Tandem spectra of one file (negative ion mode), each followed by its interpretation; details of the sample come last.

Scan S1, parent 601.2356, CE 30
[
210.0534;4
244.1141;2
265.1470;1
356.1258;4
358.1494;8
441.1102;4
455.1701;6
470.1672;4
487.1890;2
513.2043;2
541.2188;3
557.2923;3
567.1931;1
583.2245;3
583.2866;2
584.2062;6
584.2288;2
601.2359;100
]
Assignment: Losses from the precursor: NH3 to 584.2062, H2O to 583.2245, C2H4O2 to 541.2188. Candidate ion formulas, none certain: C25H37N4O13- 0.24; C32H33N4O8- 0.17. Observed at 7.2 min.

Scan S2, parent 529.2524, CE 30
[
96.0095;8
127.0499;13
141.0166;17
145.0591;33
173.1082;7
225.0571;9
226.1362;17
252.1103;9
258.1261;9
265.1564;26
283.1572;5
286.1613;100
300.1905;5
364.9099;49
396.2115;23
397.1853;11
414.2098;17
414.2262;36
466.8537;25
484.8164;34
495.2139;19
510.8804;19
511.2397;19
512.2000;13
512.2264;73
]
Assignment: Losses from the precursor: NH3 to 512.2264, H2O to 511.2397. Small ions: 96.0095 C4H2NO2-. Observed at 7.9 min.

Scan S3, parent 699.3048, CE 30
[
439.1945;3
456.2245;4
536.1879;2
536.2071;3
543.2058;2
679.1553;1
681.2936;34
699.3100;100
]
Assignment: Losses from the precursor: H2O to 681.2936. Candidate ion formulas, none certain: C37H47O13- 0.42. Observed at 7.5 min.

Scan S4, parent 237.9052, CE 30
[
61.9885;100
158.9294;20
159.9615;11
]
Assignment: Reads as inorganic or metal-containing ion. The spectrum may be mixed. Observed at 7.4 min.

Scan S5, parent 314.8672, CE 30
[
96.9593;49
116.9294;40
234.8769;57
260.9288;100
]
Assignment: Reads as inorganic or metal-containing ion. This scan alone may not settle the call. The spectrum may be mixed. Observed at 6.9 min.

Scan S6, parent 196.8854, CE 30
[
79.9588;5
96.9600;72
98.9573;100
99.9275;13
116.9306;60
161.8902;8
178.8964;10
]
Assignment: Reads as inorganic or metal-containing ion. The spectrum may be mixed. Observed at 6.9 min.

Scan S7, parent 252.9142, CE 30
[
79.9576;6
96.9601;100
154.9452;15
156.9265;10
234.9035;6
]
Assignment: Reads as inorganic or metal-containing ion. Observed at 6.9 min.

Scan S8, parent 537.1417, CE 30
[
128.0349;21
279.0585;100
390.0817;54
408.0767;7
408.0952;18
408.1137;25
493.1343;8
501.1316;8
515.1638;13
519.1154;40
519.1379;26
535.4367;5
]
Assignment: C20H26N4NaO12-; most likely C20H28N4O12 as [M+Na-2H]-. No structure assigned. This ion alone may not settle the call. Observed at 7.9 min.
Peaks: 128.0349: C5H6NO3-; 519.1379: C20H24N4NaO11-

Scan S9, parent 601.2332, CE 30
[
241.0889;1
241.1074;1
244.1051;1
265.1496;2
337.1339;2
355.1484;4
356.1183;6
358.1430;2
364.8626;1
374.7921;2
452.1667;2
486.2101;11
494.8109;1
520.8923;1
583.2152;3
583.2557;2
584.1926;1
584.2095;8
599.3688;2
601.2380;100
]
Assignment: Losses from the precursor: NH3 to 584.2095. Candidate ion formulas, none certain: C25H37N4O13- 0.62; C37H33N2O6- 0.30. The first would be C25H38N4O13 as [M-H]-. Under C25H37N4O13-: main product ions: 584.2095 C25H34N3O13-, 486.2101 C21H32N3O10-, 452.1667 C20H26N3O9-, 356.1183 C12H22NO11-, 337.1339 C11H21N4O8-, 265.1496 C9H21N4O5-, 244.1051 C7H18NO8-, 241.0889 C15H13O3-. Observed at 7.3 min.

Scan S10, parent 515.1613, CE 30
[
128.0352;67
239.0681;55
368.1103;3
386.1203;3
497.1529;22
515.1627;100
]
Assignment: C20H27N4O12-; most likely C20H28N4O12 as [M-H]-. No structure assigned. Observed at 7.9 min.
Chance of each structure for C20H28N4O12 [M-H]-: O=C(O)CCC(NC(=O)C(CCC(=O)O)NC(=O)C(CCC(=O)O)NC(=O)C1CCC(=O)N1)C(=O)O (in silico), p=13%; O=C(O)CCC1NC(=O)C(CCC(=O)O)NC(=O)C(CCC(=O)O)NC(=O)C(CCC(=O)O)NC1=O (in silico), p=7%; other, p=80%
Peaks: 128.0352: C5H6NO3-; 239.0681: C10H11N2O5-; 368.1103: C15H18N3O8-; 386.1203: C15H20N3O9-; 497.1529: C20H25N4O11-; 515.1627: C20H27N4O12- precursor

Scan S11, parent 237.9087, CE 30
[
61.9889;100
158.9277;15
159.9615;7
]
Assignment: Reads as inorganic or metal-containing ion. The spectrum may be mixed. Observed at 7.5 min.

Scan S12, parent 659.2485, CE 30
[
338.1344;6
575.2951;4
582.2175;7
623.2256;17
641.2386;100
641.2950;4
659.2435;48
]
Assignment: C26H39N6O14-; most likely C26H40N6O14 as [M-H]-. No structure assigned. Observed at 7.3 min.
Peaks: 623.2256: C26H35N6O12-; 641.2386: C26H37N6O13-

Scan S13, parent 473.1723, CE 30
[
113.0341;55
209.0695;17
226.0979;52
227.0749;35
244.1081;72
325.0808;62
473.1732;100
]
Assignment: C16H25N8O9-; most likely C16H26N8O9 as [M-H]-. No structure assigned. This scan alone may not settle the call. Observed at 7.0 min.
Chance of each structure for C16H26N8O9 [M-H]-: NCC(=O)NCC(=O)NC(CC(N)=O)C(=O)NC(CC(N)=O)C(=O)NC(CC(N)=O)C(=O)O, p=7%; NC(=O)CC(N)C(=O)NC(CC(N)=O)C(=O)NC(CC(N)=O)C(=O)NC(CC(N)=O)C(=O)O (in silico), p=5%; NC(=O)CC(N)C(=O)NCC(=O)NCC(=O)NC(CC(N)=O)C(=O)NC(CC(N)=O)C(=O)O, p=5%; NCC(=O)NCC(=O)NCC(=O)NCC(=O)NCC(=O)NCC(=O)NCC(=O)NCC(=O)O, p=4%; NCC(=O)NCC(=O)NCC(=O)NCC(=O)NC(CC(N)=O)C(=O)NC(CC(N)=O)C(=O)O, p=3%; other, p=76%
Peaks: 226.0979: C13H12N3O-; 244.1081: C13H14N3O2-; 473.1732: C16H25N8O9- precursor

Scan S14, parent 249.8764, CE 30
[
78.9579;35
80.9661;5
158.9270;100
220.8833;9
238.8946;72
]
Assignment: Reads as inorganic or metal-containing ion. The spectrum may be mixed. Observed at 6.9 min.

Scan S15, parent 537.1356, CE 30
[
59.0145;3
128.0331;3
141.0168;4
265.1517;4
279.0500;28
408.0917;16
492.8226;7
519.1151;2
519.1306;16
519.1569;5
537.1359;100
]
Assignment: Losses from the precursor: H2O to 519.1306, C5H7NO3 to 408.0917. Small ions: 59.0145 C2H3O2-. Observed at 7.8 min.

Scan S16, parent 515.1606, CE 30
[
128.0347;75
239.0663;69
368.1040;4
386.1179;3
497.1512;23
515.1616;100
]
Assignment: C20H27N4O12-; most likely C20H28N4O12 as [M-H]-. No structure assigned. Observed at 7.8 min.
Chance of each structure for C20H28N4O12 [M-H]-: O=C(O)CCC(NC(=O)C(CCC(=O)O)NC(=O)C(CCC(=O)O)NC(=O)C1CCC(=O)N1)C(=O)O (in silico), p=13%; O=C(O)CCC1NC(=O)C(CCC(=O)O)NC(=O)C(CCC(=O)O)NC(=O)C(CCC(=O)O)NC1=O (in silico), p=7%; other, p=80%
Peaks: 128.0347: C5H6NO3-; 239.0663: C10H11N2O5-; 386.1179: C15H20N3O9-; 497.1512: C20H25N4O11-; 515.1616: C20H27N4O12- precursor

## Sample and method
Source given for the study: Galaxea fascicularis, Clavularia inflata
Mass spectrometer: ABI Sciex 6600 TripleTOF
Run details: material: whole coral holobiont; method: HILIC, negative mode; time: 72 h; treatment: control (27 °C); chromatography: HILIC; ACQUITY UPLC BEH Amide (100 x 2.1mm,1.7um)
Dataset: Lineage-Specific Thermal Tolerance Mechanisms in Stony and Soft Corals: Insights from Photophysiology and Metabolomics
